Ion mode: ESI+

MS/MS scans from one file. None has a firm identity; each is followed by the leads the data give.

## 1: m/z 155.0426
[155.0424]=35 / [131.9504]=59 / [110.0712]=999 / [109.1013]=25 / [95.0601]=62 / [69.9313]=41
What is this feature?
Ion formula C4H8N2NaO3+; adduct and structure open. Some main peaks are unassigned, so the spectrum may be mixed.

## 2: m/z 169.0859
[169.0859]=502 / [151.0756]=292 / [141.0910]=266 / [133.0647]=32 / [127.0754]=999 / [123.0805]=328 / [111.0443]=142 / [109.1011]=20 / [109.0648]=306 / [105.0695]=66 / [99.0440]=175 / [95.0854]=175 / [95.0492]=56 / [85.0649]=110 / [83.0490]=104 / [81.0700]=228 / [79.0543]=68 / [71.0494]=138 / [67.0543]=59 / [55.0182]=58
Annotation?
Ion formula probably C9H13O3+. This spectrum alone may not be enough to confirm it.
Peaks: 169.0859 C9H13O3+ (precursor); 151.0756 C9H11O2+; 141.0910 C8H13O2+; 127.0754 C7H11O2+; 123.0805 C8H11O+; 111.0443 C6H7O2+; 109.0648 C7H9O+; 105.0695 C8H9+; 99.0440 C5H7O2+; 95.0854 C7H11+; 95.0492 C6H7O+; 85.0649 C5H9O+; 83.0490 C5H7O+; 81.0700 C6H9+; 79.0543 C6H7+; 71.0494 C4H7O+; 67.0543 C5H7+; 55.0182 C3H3O+

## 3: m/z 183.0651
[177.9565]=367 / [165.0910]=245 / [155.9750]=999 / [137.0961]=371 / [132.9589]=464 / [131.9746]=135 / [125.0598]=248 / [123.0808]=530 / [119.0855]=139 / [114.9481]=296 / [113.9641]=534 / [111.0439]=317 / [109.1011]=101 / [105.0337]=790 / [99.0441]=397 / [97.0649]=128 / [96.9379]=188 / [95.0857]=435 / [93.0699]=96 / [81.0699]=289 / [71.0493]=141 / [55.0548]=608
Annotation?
Ion formula probably C9H11O4+.
Peaks: 125.0598 C7H9O2+; 111.0439 C6H7O2+; 105.0337 C7H5O+; 99.0441 C5H7O2+; 97.0649 C6H9O+; 95.0857 C7H11+; 93.0699 C7H9+; 81.0699 C6H9+; 71.0493 C4H7O+; 55.0548 C4H7+

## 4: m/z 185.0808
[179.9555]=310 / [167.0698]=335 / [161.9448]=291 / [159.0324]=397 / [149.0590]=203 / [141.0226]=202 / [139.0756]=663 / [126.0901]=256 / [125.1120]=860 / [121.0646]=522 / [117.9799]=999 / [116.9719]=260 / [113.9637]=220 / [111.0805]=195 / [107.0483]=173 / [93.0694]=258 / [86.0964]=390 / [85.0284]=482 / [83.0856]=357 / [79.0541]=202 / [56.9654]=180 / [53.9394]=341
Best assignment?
Neutral losses: H2O to 167.0698, 2 H2O to 149.0590, CH2O2 to 139.0756, CH2O2 + H2O to 121.0646. Fragments with one fitting formula: 121.0646 C8H9O+, 111.0805 C7H11O+, 93.0694 C7H9+, 85.0284 C4H5O2+, 83.0856 C6H11+, 79.0541 C6H7+. Formula: undetermined. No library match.

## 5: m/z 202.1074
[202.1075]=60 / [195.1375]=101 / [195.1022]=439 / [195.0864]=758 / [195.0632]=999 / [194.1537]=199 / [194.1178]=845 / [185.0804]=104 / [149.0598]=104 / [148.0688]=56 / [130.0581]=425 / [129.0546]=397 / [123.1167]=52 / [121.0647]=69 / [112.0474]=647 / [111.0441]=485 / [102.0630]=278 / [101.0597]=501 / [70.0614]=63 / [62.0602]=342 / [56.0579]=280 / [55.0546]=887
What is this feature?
Ion formula probably C9H16NO4+. Some main peaks are unassigned, so the spectrum may be mixed.

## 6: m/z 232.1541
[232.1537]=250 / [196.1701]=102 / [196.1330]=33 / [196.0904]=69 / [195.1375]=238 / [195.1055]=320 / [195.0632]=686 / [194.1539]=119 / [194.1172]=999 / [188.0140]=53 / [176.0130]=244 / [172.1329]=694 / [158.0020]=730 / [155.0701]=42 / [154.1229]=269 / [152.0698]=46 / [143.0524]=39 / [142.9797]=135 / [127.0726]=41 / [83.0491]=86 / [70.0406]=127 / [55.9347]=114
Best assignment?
Ion formula C11H22NO4+; adduct and structure open.

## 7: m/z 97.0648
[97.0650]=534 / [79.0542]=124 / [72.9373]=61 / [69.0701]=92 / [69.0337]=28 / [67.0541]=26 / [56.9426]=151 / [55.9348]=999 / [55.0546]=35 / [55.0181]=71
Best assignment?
Likely formula C6H8O ([M+H]+, ion C6H9O+). Some main peaks are unassigned, so the spectrum may be mixed.

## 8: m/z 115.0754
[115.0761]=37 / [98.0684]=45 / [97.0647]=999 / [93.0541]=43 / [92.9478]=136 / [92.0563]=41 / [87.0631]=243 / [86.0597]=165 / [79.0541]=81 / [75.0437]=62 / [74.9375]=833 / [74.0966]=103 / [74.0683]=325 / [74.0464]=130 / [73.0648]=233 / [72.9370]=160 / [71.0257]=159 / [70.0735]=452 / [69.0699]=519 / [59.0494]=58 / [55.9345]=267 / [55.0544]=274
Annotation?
Likely formula C6H10O2 ([M+H]+, ion C6H11O2+). Some main peaks are unassigned, so the spectrum may be mixed.
